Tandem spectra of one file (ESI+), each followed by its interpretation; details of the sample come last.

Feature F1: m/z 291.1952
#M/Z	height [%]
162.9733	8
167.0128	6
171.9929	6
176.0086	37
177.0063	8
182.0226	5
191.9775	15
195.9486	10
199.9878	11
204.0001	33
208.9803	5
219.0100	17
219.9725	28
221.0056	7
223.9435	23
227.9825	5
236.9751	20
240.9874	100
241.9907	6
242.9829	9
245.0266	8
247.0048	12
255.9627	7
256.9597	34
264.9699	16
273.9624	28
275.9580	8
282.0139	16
Best ion formula, uncertain: C18H27O3+. Some main peaks are unassigned, so the spectrum may be mixed.

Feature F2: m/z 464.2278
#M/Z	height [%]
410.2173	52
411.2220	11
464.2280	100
Best ion formula, uncertain: C24H34NO8+. Another ion of the same compound would help confirm this.
Peaks: 410.2173 C21H32NO7+; 464.2280 precursor

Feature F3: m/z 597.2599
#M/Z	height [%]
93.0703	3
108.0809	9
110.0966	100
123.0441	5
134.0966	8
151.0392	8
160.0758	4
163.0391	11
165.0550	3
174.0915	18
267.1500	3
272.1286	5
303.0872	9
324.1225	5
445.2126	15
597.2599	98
By mass alone: 134.0966 C9H12N+, 123.0441 C7H7O2+, 110.0966 C7H12N+, 108.0809 C7H10N+. Tentative formulas, best first: C35H37N2O7+, score 0.14. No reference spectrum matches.

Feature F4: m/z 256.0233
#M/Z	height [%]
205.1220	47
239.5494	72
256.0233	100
Reads as inorganic or metal-containing ion. A better scan would help confirm this.

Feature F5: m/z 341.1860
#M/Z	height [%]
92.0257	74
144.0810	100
The ion is C20H25N2O3+. A better scan would help confirm this.
Peaks: 92.0257 C6H4O+•; 144.0810 C10H10N+
Chance of each structure for C20H24N2O3 [M+H]+: O=C(O)C1CCCC2CN3CCc4c([nH]c5ccccc45)C3C(O)C21 (8%); CCC12CCCN3CCc4c(n(c5ccccc45)C(O)(C(=O)O)C1)C32 (5%); Yohimbic Acid, O=C(O)C1C(O)CCC2CN3CCc4c([nH]c5ccccc45)C3CC21 (3%); not listed (84%)

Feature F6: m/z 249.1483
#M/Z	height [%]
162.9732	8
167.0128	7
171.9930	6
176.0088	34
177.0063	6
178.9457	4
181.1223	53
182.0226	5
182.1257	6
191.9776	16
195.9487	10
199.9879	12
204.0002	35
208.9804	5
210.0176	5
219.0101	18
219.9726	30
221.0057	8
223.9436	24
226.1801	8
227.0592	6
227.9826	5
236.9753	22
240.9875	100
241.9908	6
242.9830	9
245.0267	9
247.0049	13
The ion is C15H21O3+. A better scan would help confirm this. Some main peaks are unassigned, so the spectrum may be mixed.

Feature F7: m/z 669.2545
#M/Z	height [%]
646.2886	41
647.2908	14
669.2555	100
Best ion formula, uncertain: C30H46NaO13S+. Another ion of the same compound would help confirm this.

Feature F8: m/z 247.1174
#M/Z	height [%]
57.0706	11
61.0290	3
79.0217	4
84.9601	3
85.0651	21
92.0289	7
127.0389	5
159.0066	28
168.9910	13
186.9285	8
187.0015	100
Best ion formula, uncertain: C11H19O6+. May be an in-source fragment. Some main peaks are unassigned, so the spectrum may be mixed.

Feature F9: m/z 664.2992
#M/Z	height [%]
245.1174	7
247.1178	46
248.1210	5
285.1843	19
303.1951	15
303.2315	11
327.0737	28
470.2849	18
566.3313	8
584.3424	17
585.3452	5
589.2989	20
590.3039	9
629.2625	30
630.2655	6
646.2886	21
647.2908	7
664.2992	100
Best ion formula, uncertain: C30H50NO13S+.
Peaks: 245.1174 C15H17O3+; 247.1178 C11H19O6+; 285.1843 C19H25O2+; 303.1951 C19H27O3+; 303.2315 C20H31O2+; 470.2849 C29H42O3S+•; 566.3313 C30H48NO9+; 584.3424 C30H50NO10+; 629.2625 C30H45O12S+; 646.2886 C30H48NO12S+; 664.2992 precursor

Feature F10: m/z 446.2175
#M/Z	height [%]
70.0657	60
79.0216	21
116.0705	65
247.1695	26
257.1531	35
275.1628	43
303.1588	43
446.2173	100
Ion C24H32NO7+, likely [M+H]+ of C24H31NO7; structure open.
Peaks: 70.0657 C4H8N+; 116.0705 C5H10NO2+; 247.1695 C16H23O2+; 257.1531 C17H21O2+; 303.1588 C18H23O4+; 446.2173 precursor

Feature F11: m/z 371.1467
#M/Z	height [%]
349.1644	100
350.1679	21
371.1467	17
The ion is C19H24NaO6+. Another ion of the same compound would help confirm this. Some main peaks are unassigned, so the spectrum may be mixed.

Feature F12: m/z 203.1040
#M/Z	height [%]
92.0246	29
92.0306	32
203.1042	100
The ion is C11H16NaO2+. Another ion of the same compound would help confirm this.

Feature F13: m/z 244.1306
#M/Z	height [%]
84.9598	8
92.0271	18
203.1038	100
Best ion formula, uncertain: C11H14N7+.
Peaks: 203.1038 C9H11N6+

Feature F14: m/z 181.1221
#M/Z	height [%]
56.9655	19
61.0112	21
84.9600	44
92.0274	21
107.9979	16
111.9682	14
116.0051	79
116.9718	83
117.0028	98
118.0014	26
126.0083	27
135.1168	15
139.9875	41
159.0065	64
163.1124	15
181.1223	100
The ion is C11H17O2+. Some main peaks are unassigned, so the spectrum may be mixed.

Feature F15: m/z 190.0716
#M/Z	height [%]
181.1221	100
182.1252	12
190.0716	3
Best ion formula, uncertain: C8H16NS2+. Some main peaks are unassigned, so the spectrum may be mixed.

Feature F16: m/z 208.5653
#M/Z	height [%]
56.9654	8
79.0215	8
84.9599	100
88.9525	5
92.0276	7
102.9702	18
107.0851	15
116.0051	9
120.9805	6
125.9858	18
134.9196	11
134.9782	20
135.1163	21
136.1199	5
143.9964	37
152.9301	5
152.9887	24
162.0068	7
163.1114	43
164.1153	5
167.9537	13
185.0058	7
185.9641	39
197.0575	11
No formula scored well. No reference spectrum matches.

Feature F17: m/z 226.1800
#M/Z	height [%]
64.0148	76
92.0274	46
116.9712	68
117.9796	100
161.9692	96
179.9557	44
The ion is C13H24NO2+. A better scan would help confirm this. Some main peaks are unassigned, so the spectrum may be mixed.

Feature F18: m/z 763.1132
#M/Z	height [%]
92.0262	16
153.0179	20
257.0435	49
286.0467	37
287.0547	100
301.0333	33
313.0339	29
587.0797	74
Ion C36H27O19+, likely [M+H]+ of C36H26O19; structure open.
Peaks: 92.0262 C6H4O+•; 153.0179 C7H5O4+; 257.0435 C14H9O5+; 286.0467 C15H10O6+•; 287.0547 C15H11O6+; 301.0333 C15H9O7+; 313.0339 C16H9O7+

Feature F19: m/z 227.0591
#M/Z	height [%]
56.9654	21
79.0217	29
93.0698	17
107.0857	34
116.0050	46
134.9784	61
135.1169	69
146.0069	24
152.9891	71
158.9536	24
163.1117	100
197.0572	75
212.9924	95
By mass alone: 107.0857 C8H11+, 93.0698 C7H9+. No formula scored well. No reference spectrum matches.
